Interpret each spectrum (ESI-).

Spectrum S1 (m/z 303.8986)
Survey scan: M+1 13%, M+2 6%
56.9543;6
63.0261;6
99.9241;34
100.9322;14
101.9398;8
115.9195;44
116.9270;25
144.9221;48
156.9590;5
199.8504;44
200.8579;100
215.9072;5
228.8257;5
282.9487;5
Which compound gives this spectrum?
Likely inorganic or metal-containing ion. Estimated probability 0.80. RT = 1.3 min CE 21.5.

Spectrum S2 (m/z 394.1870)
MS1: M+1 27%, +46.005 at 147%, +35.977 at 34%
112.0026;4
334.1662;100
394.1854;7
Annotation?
Ion formula probably C20H28NO7-. Estimated probability 0.78. RT = 1.3 min CE 21.5.
Assigned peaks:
- m/z 394.1854 precursor
- m/z 334.1662 C18H24NO5- (loss of C2H4O2)

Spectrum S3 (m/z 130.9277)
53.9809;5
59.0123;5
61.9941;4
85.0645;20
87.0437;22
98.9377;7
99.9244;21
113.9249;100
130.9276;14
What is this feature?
Likely inorganic or metal-containing ion. Estimated probability 0.80. The spectrum may be mixed. RT = 1.3 min CE 21.5.

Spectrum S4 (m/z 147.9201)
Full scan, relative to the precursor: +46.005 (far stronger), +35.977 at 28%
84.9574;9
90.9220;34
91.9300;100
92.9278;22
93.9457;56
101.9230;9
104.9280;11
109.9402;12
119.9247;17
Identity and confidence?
Likely inorganic or metal-containing ion. Estimated probability 0.80. RT = 1.3 min CE 21.5.

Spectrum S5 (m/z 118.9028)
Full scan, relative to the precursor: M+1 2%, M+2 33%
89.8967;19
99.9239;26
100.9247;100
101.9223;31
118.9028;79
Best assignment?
Likely inorganic or metal-containing ion. This scan alone may not settle the call. Estimated probability 0.78. RT = 1.3 min CE 21.5.

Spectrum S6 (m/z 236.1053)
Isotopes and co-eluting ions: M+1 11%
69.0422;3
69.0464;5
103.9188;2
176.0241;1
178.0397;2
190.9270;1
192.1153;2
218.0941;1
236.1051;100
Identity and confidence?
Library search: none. No confident formula. Losses from the precursor: H2O to 218.0941, CO2 to 192.1153. RT = 1.3 min CE 21.5.

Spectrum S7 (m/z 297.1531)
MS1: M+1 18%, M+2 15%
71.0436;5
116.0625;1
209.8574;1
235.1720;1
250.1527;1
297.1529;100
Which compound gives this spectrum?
Ion formula probably C16H25O3S-. This scan alone may not settle the call. RT = 1.3 min CE 21.5.

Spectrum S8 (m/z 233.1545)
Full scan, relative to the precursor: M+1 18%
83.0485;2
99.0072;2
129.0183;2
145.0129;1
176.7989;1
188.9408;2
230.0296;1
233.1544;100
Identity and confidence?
Ion formula probably C15H21O2-. This ion alone may not settle the call. RT = 1.3 min CE 21.5.

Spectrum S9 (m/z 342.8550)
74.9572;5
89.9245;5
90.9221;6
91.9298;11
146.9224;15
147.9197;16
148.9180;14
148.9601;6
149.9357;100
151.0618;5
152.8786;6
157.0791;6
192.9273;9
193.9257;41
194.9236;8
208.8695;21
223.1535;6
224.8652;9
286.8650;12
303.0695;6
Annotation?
Likely inorganic or metal-containing ion. Estimated probability 0.80. RT = 1.4 min CE 21.5.

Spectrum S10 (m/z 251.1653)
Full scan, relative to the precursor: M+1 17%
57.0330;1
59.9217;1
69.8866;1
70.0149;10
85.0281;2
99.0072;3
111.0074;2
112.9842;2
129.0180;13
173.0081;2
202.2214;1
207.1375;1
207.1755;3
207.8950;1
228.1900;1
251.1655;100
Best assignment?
Ion formula probably C15H23O3-. RT = 1.4 min CE 21.5.

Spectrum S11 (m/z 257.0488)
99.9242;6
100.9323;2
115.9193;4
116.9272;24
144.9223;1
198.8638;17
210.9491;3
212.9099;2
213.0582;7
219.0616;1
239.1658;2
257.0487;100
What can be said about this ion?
Likely inorganic or metal-containing ion. Estimated probability 0.80. RT = 1.4 min CE 21.5.

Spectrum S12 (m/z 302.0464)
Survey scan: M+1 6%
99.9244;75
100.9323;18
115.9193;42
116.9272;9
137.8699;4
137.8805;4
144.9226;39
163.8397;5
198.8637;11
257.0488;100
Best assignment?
Likely inorganic or metal-containing ion. Estimated probability 0.80. RT = 1.4 min CE 21.5.

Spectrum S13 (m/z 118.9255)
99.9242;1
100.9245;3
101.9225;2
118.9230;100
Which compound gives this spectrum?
Likely inorganic or metal-containing ion. Estimated probability 0.80. The spectrum may be mixed. RT = 1.4 min CE 21.5.

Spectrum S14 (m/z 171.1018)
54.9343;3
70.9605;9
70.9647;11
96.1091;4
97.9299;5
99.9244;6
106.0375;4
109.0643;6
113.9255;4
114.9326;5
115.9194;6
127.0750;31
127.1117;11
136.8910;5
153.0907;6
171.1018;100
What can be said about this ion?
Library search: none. No confident formula. Losses from the precursor: CO2 to 127.1117. The spectrum may be mixed. RT = 1.4 min CE 21.5.

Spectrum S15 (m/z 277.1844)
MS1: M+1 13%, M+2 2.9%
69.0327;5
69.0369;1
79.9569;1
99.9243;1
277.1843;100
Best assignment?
Ion formula probably C14H29O3S-. This scan alone may not settle the call. RT = 1.4 min CE 21.5.

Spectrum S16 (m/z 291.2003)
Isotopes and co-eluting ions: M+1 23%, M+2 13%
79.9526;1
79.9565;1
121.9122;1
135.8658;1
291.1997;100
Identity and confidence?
Ion formula probably C15H31O3S-. This scan alone may not settle the call. RT = 1.4 min CE 21.5.

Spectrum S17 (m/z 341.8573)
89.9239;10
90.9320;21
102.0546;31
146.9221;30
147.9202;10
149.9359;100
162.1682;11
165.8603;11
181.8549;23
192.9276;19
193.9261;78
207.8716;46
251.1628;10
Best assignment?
Likely inorganic or metal-containing ion. Estimated probability 0.80. RT = 1.4 min CE 21.5.

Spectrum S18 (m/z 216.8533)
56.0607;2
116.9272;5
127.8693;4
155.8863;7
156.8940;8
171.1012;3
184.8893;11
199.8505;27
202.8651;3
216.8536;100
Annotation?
Likely inorganic or metal-containing ion. Estimated probability 0.80. RT = 1.4 min CE 21.5.

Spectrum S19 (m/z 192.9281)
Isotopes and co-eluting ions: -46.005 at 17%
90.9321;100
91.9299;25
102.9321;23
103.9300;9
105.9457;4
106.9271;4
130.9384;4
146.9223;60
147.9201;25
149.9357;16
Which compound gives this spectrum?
Likely inorganic or metal-containing ion. Estimated probability 0.80. RT = 1.4 min CE 21.5.

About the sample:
Source: Solanum lycopersicum
Mass spectrometer: Thermo Q Exactive Plus Orbitrap
Material: roots
Extract: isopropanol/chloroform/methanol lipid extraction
Strain: Moneymaker
Method: C30 reversed phase, negative mode
Treatment: control (no waterlogging)
Title: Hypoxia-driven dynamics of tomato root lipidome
